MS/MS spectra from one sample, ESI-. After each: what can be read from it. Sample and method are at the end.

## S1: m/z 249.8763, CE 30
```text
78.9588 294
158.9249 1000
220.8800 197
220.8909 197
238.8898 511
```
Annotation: Reads as inorganic or metal-containing ion. A better scan would help confirm this. (p = 0.78) The spectrum may be mixed. RT = 412 s

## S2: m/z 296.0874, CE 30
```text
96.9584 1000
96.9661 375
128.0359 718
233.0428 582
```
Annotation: The ion is C10H15N3NaO6-. This ion alone may not settle the call. Some main peaks are unassigned, so the spectrum may be mixed. RT = 412 s

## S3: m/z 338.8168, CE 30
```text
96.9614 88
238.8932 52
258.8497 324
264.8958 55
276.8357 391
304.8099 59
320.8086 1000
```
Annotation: Reads as inorganic or metal-containing ion. (p = 0.80). RT = 412 s

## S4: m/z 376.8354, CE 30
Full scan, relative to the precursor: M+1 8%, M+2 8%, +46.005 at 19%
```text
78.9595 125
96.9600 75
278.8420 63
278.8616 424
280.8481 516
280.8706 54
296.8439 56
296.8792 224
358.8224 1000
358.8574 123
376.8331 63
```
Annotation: Reads as inorganic or metal-containing ion. (p = 0.80). RT = 412 s

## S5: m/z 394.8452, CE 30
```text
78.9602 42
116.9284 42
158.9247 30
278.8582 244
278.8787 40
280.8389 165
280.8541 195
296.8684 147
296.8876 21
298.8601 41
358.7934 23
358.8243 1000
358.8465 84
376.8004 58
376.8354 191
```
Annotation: Reads as inorganic or metal-containing ion. (p = 0.80). RT = 412 s

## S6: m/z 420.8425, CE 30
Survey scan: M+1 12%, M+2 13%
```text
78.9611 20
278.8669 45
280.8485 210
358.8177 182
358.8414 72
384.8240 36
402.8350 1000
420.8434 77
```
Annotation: Reads as inorganic or metal-containing ion. (p = 0.80). RT = 412 s

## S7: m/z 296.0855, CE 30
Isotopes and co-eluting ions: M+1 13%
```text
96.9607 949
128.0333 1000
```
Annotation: Likely gamma-Glutamylglutamine, NC(=O)CCC(NC(=O)CCC(N)C(=O)O)C(=O)O (C10H17N3O6, [M+Na-2H]-). Likely class: Carboxylic acids and derivatives. This ion alone may not settle the call. (p = 0.75). RT = 413 s

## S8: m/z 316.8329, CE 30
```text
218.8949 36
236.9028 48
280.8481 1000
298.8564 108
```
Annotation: Reads as inorganic or metal-containing ion. (p = 0.80) The spectrum may be mixed. RT = 413 s

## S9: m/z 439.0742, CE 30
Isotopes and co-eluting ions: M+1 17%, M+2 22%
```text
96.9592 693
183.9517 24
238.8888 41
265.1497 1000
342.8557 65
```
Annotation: Reads as inorganic or metal-containing ion. (p = 0.80). RT = 413 s

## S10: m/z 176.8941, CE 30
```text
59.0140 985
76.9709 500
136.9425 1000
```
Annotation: Reads as inorganic or metal-containing ion. A better scan would help confirm this. (p = 0.78). RT = 414 s

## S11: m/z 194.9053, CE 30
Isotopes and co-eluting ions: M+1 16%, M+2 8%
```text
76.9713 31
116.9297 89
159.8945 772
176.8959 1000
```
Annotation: Reads as inorganic or metal-containing ion. (p = 0.80). RT = 414 s

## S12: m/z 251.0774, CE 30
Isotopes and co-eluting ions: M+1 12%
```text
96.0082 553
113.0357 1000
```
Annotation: Likely formula C10H12N4O4 ([M-H]-, ion C10H11N4O4-). (p = 0.83). RT = 414 s.
Peak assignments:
  113.0357 C4H5N2O2- loss of C6H6N2O2
  96.0082 C4H2NO2- loss of C6H9N3O2

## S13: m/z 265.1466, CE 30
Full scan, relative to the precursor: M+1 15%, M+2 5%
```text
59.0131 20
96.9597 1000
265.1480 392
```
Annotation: Likely formula C12H26O4S ([M-H]-, ion C12H25O4S-). Likely class: Organic sulfuric acids and derivatives. (p = 0.71). RT = 414 s.
Peak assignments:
  265.1480 C12H25O4S- (precursor)
  96.9597 HO4S- loss of C12H24
Structure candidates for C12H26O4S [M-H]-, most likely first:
  Dodecyl sulfate, CCCCCCCCCCCCOS(=O)(=O)O (30%)
  dodecan-5-yl hydrogen sulfate, CCCCCCCC(CCCC)OS(=O)(=O)O (4%)
  dodecan-4-yl hydrogen sulfate, CCCCCCCCC(CCC)OS(=O)(=O)O (4%)
  none of these (62%)

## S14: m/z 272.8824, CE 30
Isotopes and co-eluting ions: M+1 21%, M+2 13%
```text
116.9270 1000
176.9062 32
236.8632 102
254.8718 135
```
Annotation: Reads as inorganic or metal-containing ion. A better scan would help confirm this. (p = 0.78). RT = 414 s

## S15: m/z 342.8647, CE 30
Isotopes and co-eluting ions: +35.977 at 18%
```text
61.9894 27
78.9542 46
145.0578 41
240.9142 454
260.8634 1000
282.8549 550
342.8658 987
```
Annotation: Reads as inorganic or metal-containing ion. (p = 0.80). RT = 414 s

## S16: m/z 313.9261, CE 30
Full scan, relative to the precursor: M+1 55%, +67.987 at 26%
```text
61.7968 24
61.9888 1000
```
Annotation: Reads as inorganic or metal-containing ion. A better scan would help confirm this. (p = 0.77). RT = 415 s

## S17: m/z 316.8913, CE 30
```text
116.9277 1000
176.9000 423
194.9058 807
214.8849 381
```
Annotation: Reads as inorganic or metal-containing ion. A better scan would help confirm this. (p = 0.75). RT = 415 s

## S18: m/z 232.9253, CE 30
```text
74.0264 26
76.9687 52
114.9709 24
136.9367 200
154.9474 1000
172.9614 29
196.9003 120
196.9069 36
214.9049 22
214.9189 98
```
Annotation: Reads as inorganic or metal-containing ion. (p = 0.80) The spectrum may be mixed. RT = 415 s

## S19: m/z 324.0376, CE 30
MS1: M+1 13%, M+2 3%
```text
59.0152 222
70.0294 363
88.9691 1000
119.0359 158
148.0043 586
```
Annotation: Losses from the precursor: C6H8O6 to 148.0043. By mass alone: 70.0294 C3H4NO-, 59.0152 C2H3O2-. Formula candidates: C10H14NO9S-, score 0.42. RT = 417 s

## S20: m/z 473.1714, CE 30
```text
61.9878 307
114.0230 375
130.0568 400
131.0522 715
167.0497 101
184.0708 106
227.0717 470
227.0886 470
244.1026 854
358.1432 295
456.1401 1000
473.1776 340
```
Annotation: The ion is C16H25N8O9-. A better scan would help confirm this. (p = 0.96). RT = 417 s

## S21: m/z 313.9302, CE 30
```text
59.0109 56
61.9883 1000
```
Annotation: Reads as inorganic or metal-containing ion. A better scan would help confirm this. (p = 0.78). RT = 419 s

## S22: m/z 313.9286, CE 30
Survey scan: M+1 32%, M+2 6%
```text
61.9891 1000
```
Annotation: Reads as inorganic or metal-containing ion. A better scan would help confirm this. (p = 0.78). RT = 420 s

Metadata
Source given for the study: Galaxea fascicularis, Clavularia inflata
MS platform: ABI Sciex 6600 TripleTOF
Preparation in this study: Frozen holobiont ground, extracted with methanol/acetonitrile/water (2:2:1), dried, reconstituted in acetonitrile/water; HILIC (BEH Amide) LC-MS/MS on TripleTOF 6600, IDA, positive and negative modes.
Method: HILIC, negative mode
Material: whole coral holobiont
Time: 72 h
Treatment: heat stress (33 °C)
Sample: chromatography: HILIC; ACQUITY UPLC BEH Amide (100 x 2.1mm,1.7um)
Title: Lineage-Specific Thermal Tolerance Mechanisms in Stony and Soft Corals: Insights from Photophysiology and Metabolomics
